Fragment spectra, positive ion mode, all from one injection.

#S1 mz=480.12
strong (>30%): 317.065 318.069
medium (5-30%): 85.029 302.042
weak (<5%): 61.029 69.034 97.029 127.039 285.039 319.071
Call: Tentative composition C22H23O12+. The selected precursor is its M+1 isotope peak. Estimated probability 0.73. RT = 2.1 min

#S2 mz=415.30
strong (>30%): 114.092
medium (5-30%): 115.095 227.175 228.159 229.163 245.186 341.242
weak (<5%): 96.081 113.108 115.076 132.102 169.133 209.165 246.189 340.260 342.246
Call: Ion C21H40N3O5+, likely [M+H]+ of C21H39N3O5; structure open. The selected precursor is its M+1 isotope peak. Estimated probability 0.73. RT = 2.1 min

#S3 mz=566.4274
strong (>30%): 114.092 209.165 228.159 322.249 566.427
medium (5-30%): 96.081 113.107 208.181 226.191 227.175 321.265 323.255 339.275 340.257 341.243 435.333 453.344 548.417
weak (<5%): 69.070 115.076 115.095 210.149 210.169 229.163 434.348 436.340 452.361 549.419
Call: By mass alone: 114.092 C6H12NO+, 113.107 C6H13N2+, 96.081 C6H10N+. No formula scored well. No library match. RT = 2.1 min

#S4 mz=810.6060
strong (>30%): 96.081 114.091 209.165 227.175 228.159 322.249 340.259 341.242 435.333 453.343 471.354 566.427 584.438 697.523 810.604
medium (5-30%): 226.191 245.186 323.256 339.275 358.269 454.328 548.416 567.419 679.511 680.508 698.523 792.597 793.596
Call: By mass alone: 114.091 C6H12NO+, 96.081 C6H10N+. No formula scored well. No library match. RT = 2.1 min

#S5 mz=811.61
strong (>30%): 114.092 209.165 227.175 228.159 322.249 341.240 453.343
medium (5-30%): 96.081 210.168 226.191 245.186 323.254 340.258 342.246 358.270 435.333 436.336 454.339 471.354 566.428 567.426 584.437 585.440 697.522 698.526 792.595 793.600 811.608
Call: Ion C42H80N7O8+, likely [M+H]+ of C42H79N7O8; structure open. The selected precursor is its M+1 isotope peak. Estimated probability 0.71. RT = 2.1 min

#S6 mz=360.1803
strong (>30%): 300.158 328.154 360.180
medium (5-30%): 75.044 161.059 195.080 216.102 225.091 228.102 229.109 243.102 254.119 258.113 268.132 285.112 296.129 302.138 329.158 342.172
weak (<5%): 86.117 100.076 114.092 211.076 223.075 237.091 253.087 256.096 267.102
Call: By mass alone: 75.044 C3H7O2+. No formula scored well. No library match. RT = 2.2 min

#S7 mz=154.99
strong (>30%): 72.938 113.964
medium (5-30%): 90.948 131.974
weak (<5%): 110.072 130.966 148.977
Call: Likely inorganic or metal-containing ion. Estimated probability 0.80. RT = 2.2 min

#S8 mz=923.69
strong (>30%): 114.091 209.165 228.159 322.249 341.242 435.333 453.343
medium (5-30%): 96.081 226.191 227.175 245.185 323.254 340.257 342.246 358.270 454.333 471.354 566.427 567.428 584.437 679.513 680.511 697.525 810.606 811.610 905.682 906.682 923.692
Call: By mass alone: 114.091 C6H12NO+, 96.081 C6H10N+. No formula scored well. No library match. RT = 2.3 min

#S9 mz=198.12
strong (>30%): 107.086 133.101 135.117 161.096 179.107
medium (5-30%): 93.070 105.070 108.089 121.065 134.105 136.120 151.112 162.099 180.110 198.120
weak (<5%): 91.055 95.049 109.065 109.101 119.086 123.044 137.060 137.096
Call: Likely Loliolide, CC1(C)CC(O)CC2(C)OC(=O)C=C12 (C11H16O3, [M+H]+). Likely class: Benzofurans. The selected precursor is its M+1 isotope peak. Estimated probability 0.79. RT = 2.3 min

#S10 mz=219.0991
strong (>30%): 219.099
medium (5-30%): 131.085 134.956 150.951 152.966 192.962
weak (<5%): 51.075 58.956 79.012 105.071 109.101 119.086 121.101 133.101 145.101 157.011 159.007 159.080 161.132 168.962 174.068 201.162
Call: By mass alone: 119.086 C9H11+, 109.101 C8H13+. No formula scored well. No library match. RT = 2.3 min

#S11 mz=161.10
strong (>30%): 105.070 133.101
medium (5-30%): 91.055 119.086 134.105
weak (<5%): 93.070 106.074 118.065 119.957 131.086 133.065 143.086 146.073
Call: No formula scored well. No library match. RT = 2.3 min

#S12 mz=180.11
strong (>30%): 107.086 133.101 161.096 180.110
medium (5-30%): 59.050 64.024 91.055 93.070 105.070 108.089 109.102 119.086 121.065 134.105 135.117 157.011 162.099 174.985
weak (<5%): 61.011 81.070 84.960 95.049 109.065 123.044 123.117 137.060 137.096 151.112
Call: Ion C11H15O2+, likely [M+H]+ of C11H14O2; structure open. The selected precursor is its M+1 isotope peak. Estimated probability 0.79. RT = 2.3 min

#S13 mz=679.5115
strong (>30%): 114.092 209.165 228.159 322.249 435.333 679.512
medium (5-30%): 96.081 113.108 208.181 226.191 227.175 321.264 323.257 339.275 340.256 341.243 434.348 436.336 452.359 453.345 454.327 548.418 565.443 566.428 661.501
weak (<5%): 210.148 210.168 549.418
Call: By mass alone: 114.092 C6H12NO+, 113.108 C6H13N2+, 96.081 C6H10N+. No formula scored well. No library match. RT = 2.3 min

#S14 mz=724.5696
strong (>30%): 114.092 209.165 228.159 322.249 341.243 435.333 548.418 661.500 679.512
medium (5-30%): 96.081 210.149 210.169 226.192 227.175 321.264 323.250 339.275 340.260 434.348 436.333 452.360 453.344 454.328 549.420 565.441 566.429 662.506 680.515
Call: By mass alone: 114.092 C6H12NO+, 96.081 C6H10N+. No formula scored well. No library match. RT = 2.3 min

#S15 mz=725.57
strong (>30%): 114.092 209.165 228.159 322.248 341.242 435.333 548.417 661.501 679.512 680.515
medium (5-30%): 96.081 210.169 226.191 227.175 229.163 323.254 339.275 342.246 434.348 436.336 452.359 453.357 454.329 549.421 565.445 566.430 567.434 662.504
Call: By mass alone: 114.092 C6H12NO+, 96.081 C6H10N+. No formula scored well. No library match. RT = 2.3 min

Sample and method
Organism: Euphorbiaceae
MS platform: Q-Exactive Plus
Preparation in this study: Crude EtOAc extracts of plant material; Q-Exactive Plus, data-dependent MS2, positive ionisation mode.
Setting: New Caledonia
Material: plant crude extract
Method: Q-Exactive Plus, ddMS2, positive mode
Extract: ethyl acetate
Project: New Caledonian Euphorbiaceae part1
